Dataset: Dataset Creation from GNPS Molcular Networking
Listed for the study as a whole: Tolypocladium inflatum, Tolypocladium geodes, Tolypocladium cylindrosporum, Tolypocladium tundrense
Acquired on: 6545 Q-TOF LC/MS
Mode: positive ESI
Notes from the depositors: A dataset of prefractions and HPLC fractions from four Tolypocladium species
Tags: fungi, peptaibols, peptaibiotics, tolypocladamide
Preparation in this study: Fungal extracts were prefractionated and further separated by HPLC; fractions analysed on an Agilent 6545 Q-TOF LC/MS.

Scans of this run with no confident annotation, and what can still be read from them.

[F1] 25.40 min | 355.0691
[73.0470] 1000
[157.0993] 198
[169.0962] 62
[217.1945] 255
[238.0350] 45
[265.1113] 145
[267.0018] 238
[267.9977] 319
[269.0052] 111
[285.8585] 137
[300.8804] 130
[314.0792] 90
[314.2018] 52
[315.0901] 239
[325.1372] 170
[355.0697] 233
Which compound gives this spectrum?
Likely siloxane background ion. This scan alone may not settle the call.

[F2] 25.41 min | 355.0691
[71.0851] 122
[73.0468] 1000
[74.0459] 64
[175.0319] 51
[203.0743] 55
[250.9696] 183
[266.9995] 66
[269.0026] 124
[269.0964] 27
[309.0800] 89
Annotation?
Likely siloxane background ion.

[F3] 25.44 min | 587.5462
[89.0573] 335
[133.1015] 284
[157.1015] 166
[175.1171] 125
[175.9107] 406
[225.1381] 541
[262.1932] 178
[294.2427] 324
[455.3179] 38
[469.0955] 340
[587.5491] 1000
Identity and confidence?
Ion formula C36H72N2NaO2+; adduct and structure open. This ion alone may not settle the call.

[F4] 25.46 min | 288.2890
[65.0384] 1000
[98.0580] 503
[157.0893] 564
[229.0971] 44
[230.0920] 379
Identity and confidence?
Ion formula probably C17H38NO2+.

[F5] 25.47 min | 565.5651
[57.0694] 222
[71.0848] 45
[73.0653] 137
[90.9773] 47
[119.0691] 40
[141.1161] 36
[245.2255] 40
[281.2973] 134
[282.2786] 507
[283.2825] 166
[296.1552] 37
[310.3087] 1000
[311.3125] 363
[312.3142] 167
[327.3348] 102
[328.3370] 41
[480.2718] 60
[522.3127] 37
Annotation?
Tentatively N-[2-(hexadecanoylamino)ethyl]octadecanamide, CCCCCCCCCCCCCCCCCC(=O)NCCNC(=O)CCCCCCCCCCCCCCC or a related isomer (C36H72N2O2, [M+H]+).
Peak formulas, by exact mass: 57.0694 C4H9+; 71.0848 C5H11+; 73.0653 C4H9O+; 282.2786 C18H36NO+; 310.3087 C20H40NO+; 327.3348 C20H43N2O+
Chance of each structure for C36H72N2O2 [M+H]+: N-[2-(hexadecanoylamino)ethyl]octadecanamide, CCCCCCCCCCCCCCCCCC(=O)NCCNC(=O)CCCCCCCCCCCCCCC 69%; none of these 31%

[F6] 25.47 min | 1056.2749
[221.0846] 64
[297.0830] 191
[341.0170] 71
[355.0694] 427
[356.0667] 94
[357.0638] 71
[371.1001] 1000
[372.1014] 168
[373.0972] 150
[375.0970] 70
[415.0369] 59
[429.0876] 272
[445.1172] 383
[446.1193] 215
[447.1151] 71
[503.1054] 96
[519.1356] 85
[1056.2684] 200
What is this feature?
Likely siloxane background ion.

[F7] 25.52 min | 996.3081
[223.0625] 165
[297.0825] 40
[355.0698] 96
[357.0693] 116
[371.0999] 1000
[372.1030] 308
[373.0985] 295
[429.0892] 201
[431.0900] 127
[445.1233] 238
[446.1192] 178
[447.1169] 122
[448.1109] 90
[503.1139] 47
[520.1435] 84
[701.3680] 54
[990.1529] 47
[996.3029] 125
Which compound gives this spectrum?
Likely siloxane background ion. This scan alone may not settle the call.

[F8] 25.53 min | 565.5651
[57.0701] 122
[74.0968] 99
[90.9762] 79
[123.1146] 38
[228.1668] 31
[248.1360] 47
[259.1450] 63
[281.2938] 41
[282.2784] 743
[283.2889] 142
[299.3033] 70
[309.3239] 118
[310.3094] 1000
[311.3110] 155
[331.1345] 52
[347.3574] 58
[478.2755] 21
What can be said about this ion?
Tentatively N-[2-(hexadecanoylamino)ethyl]octadecanamide, CCCCCCCCCCCCCCCCCC(=O)NCCNC(=O)CCCCCCCCCCCCCCC or a related isomer (C36H72N2O2, [M+H]+). This scan alone may not settle the call.
Peak formulas, by exact mass: 57.0701 C4H9+; 74.0968 C4H12N+; 281.2938 C18H37N2+; 282.2784 C18H36NO+; 310.3094 C20H40NO+
Chance of each structure for C36H72N2O2 [M+H]+: N-[2-(hexadecanoylamino)ethyl]octadecanamide, CCCCCCCCCCCCCCCCCC(=O)NCCNC(=O)CCCCCCCCCCCCCCC 60%; none of these 40%

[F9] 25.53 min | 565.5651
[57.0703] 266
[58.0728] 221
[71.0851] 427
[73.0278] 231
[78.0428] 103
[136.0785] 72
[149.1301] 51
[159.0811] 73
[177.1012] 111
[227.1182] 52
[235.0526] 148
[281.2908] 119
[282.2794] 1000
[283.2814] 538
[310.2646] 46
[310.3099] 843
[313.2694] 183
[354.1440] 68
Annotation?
Ion formula probably C36H73N2O2+.
Peak formulas, by exact mass: 57.0703 C4H9+; 71.0851 C5H11+; 73.0278 C3H5O2+; 282.2794 C18H36NO+; 310.3099 C20H40NO+
Chance of each structure for C36H72N2O2 [M+H]+: N-[2-(hexadecanoylamino)ethyl]octadecanamide, CCCCCCCCCCCCCCCCCC(=O)NCCNC(=O)CCCCCCCCCCCCCCC 17%; N-[4-(hexadecanoylamino)butyl]hexadecanamide, CCCCCCCCCCCCCCCC(=O)NCCCCNC(=O)CCCCCCCCCCCCCCC 5%; none of these 78%

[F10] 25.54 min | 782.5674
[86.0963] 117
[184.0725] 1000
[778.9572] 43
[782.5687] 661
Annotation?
Likely formula C44H80NO8P ([M+H]+, ion C44H81NO8P+). Class: Glycerophospholipids.
Peak formulas, by exact mass: 86.0963 C5H12N+; 184.0725 C5H15NO4P+; 782.5687 precursor

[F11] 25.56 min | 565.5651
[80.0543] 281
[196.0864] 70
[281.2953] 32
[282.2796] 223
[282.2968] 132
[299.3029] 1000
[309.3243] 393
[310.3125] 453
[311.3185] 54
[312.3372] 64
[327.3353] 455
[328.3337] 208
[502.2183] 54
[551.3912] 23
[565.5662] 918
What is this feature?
Ion formula C36H73N2O2+; adduct and structure open. This scan alone may not settle the call.

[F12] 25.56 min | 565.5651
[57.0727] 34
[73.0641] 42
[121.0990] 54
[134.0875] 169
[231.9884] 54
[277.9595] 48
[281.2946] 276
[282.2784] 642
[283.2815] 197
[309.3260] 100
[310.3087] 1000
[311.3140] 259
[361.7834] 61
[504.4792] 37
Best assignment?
Tentatively N-[2-(hexadecanoylamino)ethyl]octadecanamide, CCCCCCCCCCCCCCCCCC(=O)NCCNC(=O)CCCCCCCCCCCCCCC or a related isomer (C36H72N2O2, [M+H]+). This scan alone may not settle the call.
Peak formulas, by exact mass: 73.0641 C4H9O+; 281.2946 C18H37N2+; 282.2784 C18H36NO+; 309.3260 C20H41N2+; 310.3087 C20H40NO+
Chance of each structure for C36H72N2O2 [M+H]+: N-[2-(hexadecanoylamino)ethyl]octadecanamide, CCCCCCCCCCCCCCCCCC(=O)NCCNC(=O)CCCCCCCCCCCCCCC 60%; none of these 40%

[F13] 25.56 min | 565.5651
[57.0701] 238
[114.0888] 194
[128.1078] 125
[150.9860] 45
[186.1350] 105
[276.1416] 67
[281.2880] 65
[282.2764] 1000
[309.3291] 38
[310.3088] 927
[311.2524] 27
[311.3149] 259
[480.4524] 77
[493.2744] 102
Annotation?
Ion formula C36H73N2O2+; adduct and structure open. This scan alone may not settle the call.

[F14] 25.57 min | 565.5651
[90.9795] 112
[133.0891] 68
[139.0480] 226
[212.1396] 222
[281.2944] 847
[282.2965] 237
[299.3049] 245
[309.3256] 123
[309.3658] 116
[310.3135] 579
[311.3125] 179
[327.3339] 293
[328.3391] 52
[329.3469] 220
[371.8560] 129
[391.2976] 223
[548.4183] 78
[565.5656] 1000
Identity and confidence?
Ion formula probably C36H73N2O2+.

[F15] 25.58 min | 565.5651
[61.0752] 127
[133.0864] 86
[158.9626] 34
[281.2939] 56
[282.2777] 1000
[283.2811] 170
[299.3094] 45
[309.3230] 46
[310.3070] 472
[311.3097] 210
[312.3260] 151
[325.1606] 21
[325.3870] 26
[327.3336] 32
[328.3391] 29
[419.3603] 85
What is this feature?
Tentatively N-[2-(hexadecanoylamino)ethyl]octadecanamide, CCCCCCCCCCCCCCCCCC(=O)NCCNC(=O)CCCCCCCCCCCCCCC or a related isomer (C36H72N2O2, [M+H]+). This scan alone may not settle the call.
Peak formulas, by exact mass: 61.0752 C2H9N2+; 281.2939 C18H37N2+; 282.2777 C18H36NO+; 312.3260 C20H42NO+
Chance of each structure for C36H72N2O2 [M+H]+: N-[2-(hexadecanoylamino)ethyl]octadecanamide, CCCCCCCCCCCCCCCCCC(=O)NCCNC(=O)CCCCCCCCCCCCCCC 60%; none of these 40%

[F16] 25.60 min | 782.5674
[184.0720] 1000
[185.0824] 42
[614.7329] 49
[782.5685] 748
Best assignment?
Likely formula C44H80NO8P ([M+H]+, ion C44H81NO8P+). Class: Glycerophospholipids.
Peak formulas, by exact mass: 184.0720 C5H15NO4P+; 782.5685 precursor

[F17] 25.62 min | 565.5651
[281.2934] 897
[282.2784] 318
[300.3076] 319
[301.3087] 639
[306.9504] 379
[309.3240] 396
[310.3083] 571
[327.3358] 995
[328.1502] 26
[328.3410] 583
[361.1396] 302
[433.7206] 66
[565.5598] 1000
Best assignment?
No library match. Candidate ion formulas, none certain: C36H73N2O2+ (62% of fragment height).

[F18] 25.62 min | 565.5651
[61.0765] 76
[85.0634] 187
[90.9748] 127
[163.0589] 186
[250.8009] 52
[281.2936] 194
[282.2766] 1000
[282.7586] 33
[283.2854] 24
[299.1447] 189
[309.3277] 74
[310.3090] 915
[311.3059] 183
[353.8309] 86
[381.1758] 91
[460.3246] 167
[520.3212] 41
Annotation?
Ion formula C36H73N2O2+; adduct and structure open. This scan alone may not settle the call.

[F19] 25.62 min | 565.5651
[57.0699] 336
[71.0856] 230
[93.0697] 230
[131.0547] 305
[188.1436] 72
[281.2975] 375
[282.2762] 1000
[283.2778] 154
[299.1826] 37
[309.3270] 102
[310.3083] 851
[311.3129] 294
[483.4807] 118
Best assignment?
Ion formula C36H73N2O2+; adduct and structure open. This scan alone may not settle the call.

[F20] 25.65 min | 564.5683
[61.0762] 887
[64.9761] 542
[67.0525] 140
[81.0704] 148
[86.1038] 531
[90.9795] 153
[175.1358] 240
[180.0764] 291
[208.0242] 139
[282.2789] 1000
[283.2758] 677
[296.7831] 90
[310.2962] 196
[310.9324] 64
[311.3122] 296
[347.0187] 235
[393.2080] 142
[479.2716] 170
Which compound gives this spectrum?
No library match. No confident formula. By mass alone: 81.0704 C6H9+, 61.0762 C2H9N2+.

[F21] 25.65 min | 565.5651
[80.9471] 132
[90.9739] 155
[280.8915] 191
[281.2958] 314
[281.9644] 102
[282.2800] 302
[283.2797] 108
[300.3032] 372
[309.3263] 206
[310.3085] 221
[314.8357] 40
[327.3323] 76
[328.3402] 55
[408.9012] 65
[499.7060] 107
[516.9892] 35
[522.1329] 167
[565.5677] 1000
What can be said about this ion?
Ion formula probably C36H73N2O2+.
Peak formulas, by exact mass: 281.2958 C18H37N2+; 282.2800 C18H36NO+; 309.3263 C20H41N2+; 310.3085 C20H40NO+; 565.5677 precursor
Chance of each structure for C36H72N2O2 [M+H]+: N-[2-(hexadecanoylamino)ethyl]octadecanamide, CCCCCCCCCCCCCCCCCC(=O)NCCNC(=O)CCCCCCCCCCCCCCC 35%; N-[4-(hexadecanoylamino)butyl]hexadecanamide, CCCCCCCCCCCCCCCC(=O)NCCCCNC(=O)CCCCCCCCCCCCCCC 4%; none of these 61%

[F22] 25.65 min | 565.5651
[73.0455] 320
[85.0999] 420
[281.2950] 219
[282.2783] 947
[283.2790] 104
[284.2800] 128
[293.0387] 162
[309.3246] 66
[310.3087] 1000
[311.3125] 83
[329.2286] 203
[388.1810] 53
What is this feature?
Ion formula probably C36H73N2O2+.
Peak formulas, by exact mass: 281.2950 C18H37N2+; 282.2783 C18H36NO+; 309.3246 C20H41N2+; 310.3087 C20H40NO+
Chance of each structure for C36H72N2O2 [M+H]+: N-[2-(hexadecanoylamino)ethyl]octadecanamide, CCCCCCCCCCCCCCCCCC(=O)NCCNC(=O)CCCCCCCCCCCCCCC 35%; N-[4-(hexadecanoylamino)butyl]hexadecanamide, CCCCCCCCCCCCCCCC(=O)NCCCCNC(=O)CCCCCCCCCCCCCCC 9%; none of these 56%

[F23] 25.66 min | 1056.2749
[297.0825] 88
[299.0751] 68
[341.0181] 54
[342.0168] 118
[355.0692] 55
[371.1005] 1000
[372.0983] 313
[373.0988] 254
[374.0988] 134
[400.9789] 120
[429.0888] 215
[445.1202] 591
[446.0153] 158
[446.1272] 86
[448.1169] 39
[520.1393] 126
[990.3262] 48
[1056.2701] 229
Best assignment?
Likely siloxane background ion. This scan alone may not settle the call.

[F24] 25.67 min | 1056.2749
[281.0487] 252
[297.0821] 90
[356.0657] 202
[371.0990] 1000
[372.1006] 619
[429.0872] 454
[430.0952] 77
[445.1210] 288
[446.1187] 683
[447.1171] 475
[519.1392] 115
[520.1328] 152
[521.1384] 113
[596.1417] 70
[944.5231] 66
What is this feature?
Likely siloxane background ion. This scan alone may not settle the call.

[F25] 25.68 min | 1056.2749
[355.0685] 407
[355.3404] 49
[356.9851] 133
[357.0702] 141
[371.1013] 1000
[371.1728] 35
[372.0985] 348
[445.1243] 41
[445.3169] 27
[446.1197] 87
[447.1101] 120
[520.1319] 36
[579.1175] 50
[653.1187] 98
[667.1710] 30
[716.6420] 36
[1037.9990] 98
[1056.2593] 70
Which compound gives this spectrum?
Likely siloxane background ion. This scan alone may not settle the call.
